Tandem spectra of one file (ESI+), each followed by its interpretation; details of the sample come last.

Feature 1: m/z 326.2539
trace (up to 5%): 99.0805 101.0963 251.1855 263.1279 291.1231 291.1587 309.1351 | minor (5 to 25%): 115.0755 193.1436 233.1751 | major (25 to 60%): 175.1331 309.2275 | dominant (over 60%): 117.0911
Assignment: [M+NH4]+ of C15H32O6; a weak lead is PPG (5), CC(O)COC(C)COC(C)COC(C)COC(C)CO or something close to it. Class: Organooxygen compounds. Observed at 335 s.
Assigned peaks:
- 99.0805 C6H11O+
- 115.0755 C6H11O2+
- 117.0911 C6H13O2+
- 175.1331 C9H19O3+
- 193.1436 C9H21O4+
- 233.1751 C12H25O4+ loss of C3H11NO2
- 309.2275 C15H33O6+ loss of NH3
Chance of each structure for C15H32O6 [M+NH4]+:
- PPG (5), CC(O)COC(C)COC(C)COC(C)COC(C)CO, p=33%
- OCCCOCCCOCCCOCCCOCCCO, p=22%
- CC(O)COCC(C)OCC(C)OCC(C)OCC(C)O (in silico), p=6%
- CC(O)COC(C)COCC(C)OCC(C)OCC(C)O, p=4%
- CC(O)COCC(C)OC(C)COCC(C)OC(C)CO, p=3%
- something else, p=32%

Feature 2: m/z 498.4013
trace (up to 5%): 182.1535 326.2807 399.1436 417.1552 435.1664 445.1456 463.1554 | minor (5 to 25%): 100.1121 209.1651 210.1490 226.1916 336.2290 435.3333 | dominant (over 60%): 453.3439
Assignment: Best ion formula, uncertain: C25H56NO8+. This spectrum alone may not be enough to confirm it. Observed at 298 s.
Assigned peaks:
- 182.1535 C11H20NO+
- 210.1490 C12H20NO2+
- 435.3333 C23H47O7+ loss of C2H9NO
- 453.3439 C23H49O8+ loss of C2H7N
Chance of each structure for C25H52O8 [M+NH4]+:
- CCCCCCCCCCCOCCOCCOCCOCCOCCOCCOCCO, p=35%
- something else, p=65%

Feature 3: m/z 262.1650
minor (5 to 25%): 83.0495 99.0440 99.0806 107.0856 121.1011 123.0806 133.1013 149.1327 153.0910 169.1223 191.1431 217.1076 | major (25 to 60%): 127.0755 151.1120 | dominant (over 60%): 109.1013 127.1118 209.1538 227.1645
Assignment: C12H24NO5+; most likely C12H20O5 as [M+NH4]+. No structure assigned. A better scan would help confirm this. Observed at 290 s.
Assigned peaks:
- 83.0495 C5H7O+
- 99.0440 C5H7O2+
- 99.0806 C6H11O+
- 107.0856 C8H11+
- 109.1013 C8H13+
- 121.1011 C9H13+
- 123.0806 C8H11O+
- 127.0755 C7H11O2+
- 127.1118 C8H15O+
- 133.1013 C10H13+
- 149.1327 C11H17+
- 151.1120 C10H15O+
- 153.0910 C9H13O2+
- 169.1223 C10H17O2+ loss of C2H7NO3
- 217.1076 C10H17O5+ loss of C2H7N

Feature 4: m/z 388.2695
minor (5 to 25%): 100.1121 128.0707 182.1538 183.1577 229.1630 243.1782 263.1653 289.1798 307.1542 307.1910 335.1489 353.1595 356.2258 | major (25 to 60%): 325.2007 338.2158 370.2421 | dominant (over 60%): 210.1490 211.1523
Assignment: Best ion formula, uncertain: C20H38NO6+. A better scan would help confirm this. Much of the strong signal is not assigned to this ion. Observed at 328 s.

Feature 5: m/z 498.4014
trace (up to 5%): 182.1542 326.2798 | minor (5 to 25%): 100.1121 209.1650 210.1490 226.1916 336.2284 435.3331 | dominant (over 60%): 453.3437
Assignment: Best ion formula, uncertain: C25H56NO8+. This spectrum alone may not be enough to confirm it. Observed at 292 s.
Assigned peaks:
- 210.1490 C12H20NO2+
- 435.3331 C23H47O7+ loss of C2H9NO
- 453.3437 C23H49O8+ loss of C2H7N
Chance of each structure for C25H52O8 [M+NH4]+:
- CCCCCCCCCCCOCCOCCOCCOCCOCCOCCOCCO, p=35%
- something else, p=65%

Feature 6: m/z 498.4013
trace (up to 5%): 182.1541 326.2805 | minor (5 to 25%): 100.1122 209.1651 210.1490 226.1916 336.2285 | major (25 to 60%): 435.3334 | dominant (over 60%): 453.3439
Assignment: Best ion formula, uncertain: C25H56NO8+. This spectrum alone may not be enough to confirm it. Observed at 286 s.
Assigned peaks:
- 182.1541 C11H20NO+
- 210.1490 C12H20NO2+
- 453.3439 C23H49O8+ loss of C2H7N
Chance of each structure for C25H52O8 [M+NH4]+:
- CCCCCCCCCCCOCCOCCOCCOCCOCCOCCOCCO, p=35%
- something else, p=65%

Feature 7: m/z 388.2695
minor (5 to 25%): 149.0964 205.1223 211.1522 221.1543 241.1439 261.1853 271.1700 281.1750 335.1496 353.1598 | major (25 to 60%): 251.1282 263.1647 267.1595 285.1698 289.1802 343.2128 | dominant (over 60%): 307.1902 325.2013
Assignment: Best ion formula, uncertain: C20H38NO6+. Observed at 334 s.
Assigned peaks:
- 149.0964 C10H13O+
- 205.1223 C13H17O2+
- 241.1439 C13H21O4+
- 261.1853 C17H25O2+
- 271.1700 C18H23O2+
- 285.1698 C15H25O5+
- 289.1802 C18H25O3+ loss of C2H13NO3
- 307.1902 C18H27O4+ loss of C2H11NO2
- 325.2013 C18H29O5+ loss of C2H9NO
- 343.2128 C18H31O6+ loss of C2H7N

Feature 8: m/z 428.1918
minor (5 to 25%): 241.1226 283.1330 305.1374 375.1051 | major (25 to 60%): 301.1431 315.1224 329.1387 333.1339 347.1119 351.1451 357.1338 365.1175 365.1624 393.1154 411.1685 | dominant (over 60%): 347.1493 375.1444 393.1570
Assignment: C20H30NO9+; most likely C20H26O9 as [M+NH4]+. No structure assigned. Observed at 304 s.
Assigned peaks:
- 283.1330 C18H19O3+
- 301.1431 C18H21O4+
- 315.1224 C18H19O5+
- 329.1387 C19H21O5+ loss of CH9NO4
- 333.1339 C18H21O6+ loss of C2H9NO3
- 347.1119 C18H19O7+ loss of C2H11NO2
- 347.1493 C19H23O6+ loss of CH7NO3
- 351.1451 C18H23O7+ loss of C2H7NO2
- 357.1338 C20H21O6+ loss of H9NO3
- 375.1444 C20H23O7+ loss of 2 H2O + NH3

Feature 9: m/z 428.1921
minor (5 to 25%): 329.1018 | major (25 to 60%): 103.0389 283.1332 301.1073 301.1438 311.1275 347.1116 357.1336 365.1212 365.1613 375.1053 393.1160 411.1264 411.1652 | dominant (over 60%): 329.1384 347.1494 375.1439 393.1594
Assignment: C20H30NO9+; most likely C20H26O9 as [M+NH4]+. No structure assigned. Observed at 282 s.
Assigned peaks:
- 103.0389 C4H7O3+
- 283.1332 C18H19O3+
- 301.1073 C17H17O5+
- 301.1438 C18H21O4+
- 311.1275 C19H19O4+
- 329.1018 C18H17O6+ loss of C2H13NO3
- 329.1384 C19H21O5+ loss of CH9NO4
- 347.1494 C19H23O6+ loss of CH7NO3
- 357.1336 C20H21O6+ loss of H9NO3
- 375.1439 C20H23O7+ loss of 2 H2O + NH3
- 411.1652 C20H27O9+ loss of NH3

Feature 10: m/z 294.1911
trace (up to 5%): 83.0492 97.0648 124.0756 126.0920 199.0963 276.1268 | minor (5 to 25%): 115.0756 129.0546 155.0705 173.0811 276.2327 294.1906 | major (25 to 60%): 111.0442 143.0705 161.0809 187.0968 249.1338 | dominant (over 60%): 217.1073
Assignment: C13H28NO6+; most likely C13H24O6 as [M+NH4]+. No structure assigned. Observed at 295 s.
Assigned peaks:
- 83.0492 C5H7O+
- 111.0442 C6H7O2+
- 115.0756 C6H11O2+
- 129.0546 C6H9O3+
- 143.0705 C7H11O3+
- 155.0705 C8H11O3+
- 161.0809 C7H13O4+
- 217.1073 C10H17O5+ loss of C3H11NO
- 249.1338 C11H21O6+ loss of C2H7N
- 294.1906 C13H28NO6+ precursor

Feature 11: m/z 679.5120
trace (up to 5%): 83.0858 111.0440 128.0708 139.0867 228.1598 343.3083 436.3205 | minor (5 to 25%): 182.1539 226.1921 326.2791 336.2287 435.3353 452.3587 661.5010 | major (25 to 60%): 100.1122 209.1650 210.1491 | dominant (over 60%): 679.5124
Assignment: [M+H]+ of C36H66N6O6; a weak lead is O=C1CCCCC(=O)NCCCCCCNC(=O)CCCCC(=O)NCCCCCCNC(=O)CCCCC(=O)NCCCCCCN1 or something close to it. Class: Lactams. Observed at 333 s.
Assigned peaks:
- 83.0858 C6H11+
- 100.1122 C6H14N+
- 111.0440 C6H7O2+
- 128.0708 C6H10NO2+
- 139.0867 C7H11N2O+
- 182.1539 C11H20NO+
- 209.1650 C12H21N2O+
- 210.1491 C12H20NO2+
- 226.1921 C12H24N3O+
- 228.1598 C12H22NO3+
- 336.2287 C18H30N3O3+
- 435.3353 C26H45NO4+•
- 452.3587 C24H46N5O3+
- 661.5010 C36H65N6O5+ loss of H2O
- 679.5124 C36H67N6O6+ precursor
Chance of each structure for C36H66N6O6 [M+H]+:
- O=C1CCCCC(=O)NCCCCCCNC(=O)CCCCC(=O)NCCCCCCNC(=O)CCCCC(=O)NCCCCCCN1, p=35%
- something else, p=65%

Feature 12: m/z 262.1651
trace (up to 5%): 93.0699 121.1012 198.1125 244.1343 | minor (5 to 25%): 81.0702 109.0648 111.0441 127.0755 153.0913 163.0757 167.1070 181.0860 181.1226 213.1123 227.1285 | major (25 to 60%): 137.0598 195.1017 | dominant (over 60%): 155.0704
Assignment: C12H24NO5+; most likely C12H20O5 as [M+NH4]+. No structure assigned. Observed at 303 s.

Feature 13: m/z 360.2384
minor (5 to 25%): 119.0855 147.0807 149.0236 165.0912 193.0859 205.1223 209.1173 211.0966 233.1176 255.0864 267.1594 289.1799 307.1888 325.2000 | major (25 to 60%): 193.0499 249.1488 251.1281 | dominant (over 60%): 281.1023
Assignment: Likely calcium adduct ion: CaC13H37N4O3Na+. Observed at 319 s.

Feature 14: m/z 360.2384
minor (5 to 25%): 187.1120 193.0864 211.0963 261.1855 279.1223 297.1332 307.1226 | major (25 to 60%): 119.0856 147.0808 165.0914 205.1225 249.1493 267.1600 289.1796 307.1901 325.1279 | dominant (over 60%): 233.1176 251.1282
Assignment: C18H34NO6+; most likely C18H30O6 as [M+NH4]+. No structure assigned. Observed at 314 s.
Assigned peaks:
- 119.0856 C9H11+
- 147.0808 C10H11O+
- 165.0914 C10H13O2+
- 187.1120 C13H15O+
- 193.0864 C11H13O3+
- 249.1493 C15H21O3+
- 261.1855 C17H25O2+ loss of CH9NO4
- 267.1600 C15H23O4+ loss of C3H11NO2
- 289.1796 C18H25O3+ loss of H9NO3
- 307.1901 C18H27O4+ loss of 2 H2O + NH3

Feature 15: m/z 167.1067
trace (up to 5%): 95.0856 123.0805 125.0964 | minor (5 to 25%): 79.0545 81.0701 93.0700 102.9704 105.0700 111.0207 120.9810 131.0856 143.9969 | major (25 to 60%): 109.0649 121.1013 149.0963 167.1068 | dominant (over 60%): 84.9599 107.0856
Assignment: The ion is C10H15O2+. May be an in-source fragment. Observed at 285 s.
Assigned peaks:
- 79.0545 C6H7+ loss of C4H8O2
- 81.0701 C6H9+ loss of C4H6O2
- 93.0700 C7H9+ loss of C3H6O2
- 95.0856 C7H11+ loss of C3H4O2
- 105.0700 C8H9+ loss of C2H6O2
- 107.0856 C8H11+ loss of C2H4O2
- 109.0649 C7H9O+ loss of C3H6O
- 121.1013 C9H13+ loss of CH2O2
- 123.0805 C8H11O+ loss of C2H4O
- 125.0964 C8H13O+ loss of C2H2O
- 131.0856 C10H11+ loss of 2 H2O
- 149.0963 C10H13O+ loss of H2O
- 167.1068 C10H15O2+ precursor

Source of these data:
Source given for the study: environmental samples
Acquired on: Q Exactive
Sample: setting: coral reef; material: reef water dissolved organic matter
Data set: Moorea2021 Diel PearlJam Recharge
